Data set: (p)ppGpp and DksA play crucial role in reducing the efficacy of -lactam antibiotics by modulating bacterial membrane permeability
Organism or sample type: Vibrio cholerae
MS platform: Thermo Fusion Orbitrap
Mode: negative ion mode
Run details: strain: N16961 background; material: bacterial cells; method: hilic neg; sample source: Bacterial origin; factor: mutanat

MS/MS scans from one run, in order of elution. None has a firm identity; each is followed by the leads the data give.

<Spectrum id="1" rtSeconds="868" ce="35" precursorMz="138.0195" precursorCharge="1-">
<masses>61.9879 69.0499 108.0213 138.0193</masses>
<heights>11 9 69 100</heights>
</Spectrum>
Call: Composition C6H4NO3-; not identified further.

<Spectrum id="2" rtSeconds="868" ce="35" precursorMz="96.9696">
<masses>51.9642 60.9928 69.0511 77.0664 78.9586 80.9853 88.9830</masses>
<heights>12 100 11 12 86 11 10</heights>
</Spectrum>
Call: Ion CH2ClO3-, likely [M-H]- of CH3ClO3; structure open. A better scan would help confirm this.
Peak formulas, by exact mass: 78.9586 CClO2- (loss of H2O) | 60.9928 CHO3- (loss of HCl)
Chance of each structure: 24% chloromethanetriol, OC(O)(O)Cl as [M-H]- | 6% Carbonic acid, O=C(O)O as [M+Cl]- | 70% something else

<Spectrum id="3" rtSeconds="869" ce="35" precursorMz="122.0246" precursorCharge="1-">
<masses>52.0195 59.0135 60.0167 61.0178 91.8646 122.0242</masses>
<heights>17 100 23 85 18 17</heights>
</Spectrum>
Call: Composition C6H4NO2-; not identified further. A better scan would help confirm this.
